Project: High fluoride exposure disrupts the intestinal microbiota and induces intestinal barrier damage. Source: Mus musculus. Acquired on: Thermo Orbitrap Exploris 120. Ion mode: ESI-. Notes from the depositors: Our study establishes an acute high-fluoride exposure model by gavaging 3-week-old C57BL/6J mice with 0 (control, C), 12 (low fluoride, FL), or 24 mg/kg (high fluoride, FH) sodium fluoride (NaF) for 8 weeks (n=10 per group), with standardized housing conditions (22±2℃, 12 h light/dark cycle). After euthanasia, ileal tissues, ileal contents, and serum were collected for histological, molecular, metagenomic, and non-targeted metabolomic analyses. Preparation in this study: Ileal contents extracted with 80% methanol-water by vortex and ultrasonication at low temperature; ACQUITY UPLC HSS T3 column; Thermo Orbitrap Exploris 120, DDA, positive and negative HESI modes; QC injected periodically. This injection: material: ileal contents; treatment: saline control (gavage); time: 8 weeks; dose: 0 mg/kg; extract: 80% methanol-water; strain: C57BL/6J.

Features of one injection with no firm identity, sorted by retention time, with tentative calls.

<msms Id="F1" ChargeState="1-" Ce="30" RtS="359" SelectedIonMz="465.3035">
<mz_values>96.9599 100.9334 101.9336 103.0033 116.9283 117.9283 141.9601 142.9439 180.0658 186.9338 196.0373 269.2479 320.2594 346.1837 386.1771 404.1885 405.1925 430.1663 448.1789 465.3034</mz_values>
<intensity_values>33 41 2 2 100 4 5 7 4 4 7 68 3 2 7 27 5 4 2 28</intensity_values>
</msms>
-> Composition C27H45O4S-; not identified further. Some main peaks are unassigned, so the spectrum may be mixed.

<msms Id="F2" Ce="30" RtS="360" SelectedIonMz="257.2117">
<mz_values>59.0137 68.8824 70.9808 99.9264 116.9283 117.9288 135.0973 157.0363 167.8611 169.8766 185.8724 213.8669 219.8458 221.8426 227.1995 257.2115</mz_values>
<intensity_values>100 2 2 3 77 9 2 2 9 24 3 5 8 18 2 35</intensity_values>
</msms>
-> Composition C15H29O3-; not identified further. The spectrum may be mixed.

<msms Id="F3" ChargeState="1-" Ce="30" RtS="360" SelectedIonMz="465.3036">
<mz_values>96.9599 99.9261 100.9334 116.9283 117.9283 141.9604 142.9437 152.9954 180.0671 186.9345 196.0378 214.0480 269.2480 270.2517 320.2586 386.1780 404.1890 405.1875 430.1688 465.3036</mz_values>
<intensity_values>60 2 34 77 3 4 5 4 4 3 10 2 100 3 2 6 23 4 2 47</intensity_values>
<ion>"HO4S-" "" "" "" "" "" "" "" "" "" "" "" "C17H33O2-" "" "" "" "" "" "" "precursor"</ion>
</msms>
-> Likely cholesterol sulfate, CC(C)CCCC(C)C1CCC2C3CC=C4CC(OS(=O)(=O)O)CCC4(C)C3CCC12C or a close isomer (C27H46O4S, [M-H]-). Likely class: Steroids and steroid derivatives.
Ranked candidates for C27H46O4S [M-H]-: cholesterol sulfate, CC(C)CCCC(C)C1CCC2C3CC=C4CC(OS(=O)(=O)O)CCC4(C)C3CCC12C (34%); CC(CCC(C)(C)C)C1CCC2C3CC=C4CC(OS(=O)(=O)O)CCC4(C)C3CCC12C (4%); other (62%)

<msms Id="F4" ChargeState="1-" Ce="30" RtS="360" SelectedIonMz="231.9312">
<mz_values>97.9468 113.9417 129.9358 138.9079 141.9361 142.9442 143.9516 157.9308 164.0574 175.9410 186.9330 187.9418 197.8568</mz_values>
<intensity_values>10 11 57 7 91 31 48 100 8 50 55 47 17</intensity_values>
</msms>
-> Reads as inorganic or metal-containing ion.

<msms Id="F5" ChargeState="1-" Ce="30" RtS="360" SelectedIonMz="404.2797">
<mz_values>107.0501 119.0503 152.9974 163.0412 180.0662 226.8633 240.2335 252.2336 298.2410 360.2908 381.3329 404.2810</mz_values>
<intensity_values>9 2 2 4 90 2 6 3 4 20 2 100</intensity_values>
<ion>"C7H7O-" "" "" "" "C9H10NO3-" "" "C15H30NO-" "" "" "C23H38NO2- loss of CO2" "" "precursor"</ion>
</msms>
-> Tentatively the lipid FA 20:4 amide of threonine (C24H39NO4, [M-H]-). This scan alone may not settle the call.

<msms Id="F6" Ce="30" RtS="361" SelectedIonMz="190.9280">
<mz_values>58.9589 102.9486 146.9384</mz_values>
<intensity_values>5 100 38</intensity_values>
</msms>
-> Reads as inorganic or metal-containing ion.

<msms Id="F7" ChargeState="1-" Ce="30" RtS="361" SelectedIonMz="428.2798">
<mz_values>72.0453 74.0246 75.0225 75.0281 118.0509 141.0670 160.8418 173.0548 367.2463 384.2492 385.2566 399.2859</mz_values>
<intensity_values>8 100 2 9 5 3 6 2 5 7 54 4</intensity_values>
<ion>"C3H6NO-" "C2H4NO2-" "" "" "C4H8NO3-" "" "" "" "" "" "" ""</ion>
</msms>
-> Likely formula C26H39NO4 ([M-H]-, ion C26H38NO4-). This scan alone may not settle the call.

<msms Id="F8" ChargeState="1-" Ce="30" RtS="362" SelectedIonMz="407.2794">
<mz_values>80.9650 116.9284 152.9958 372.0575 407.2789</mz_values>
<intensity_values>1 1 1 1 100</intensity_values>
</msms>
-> Tentative composition C24H39O5-.
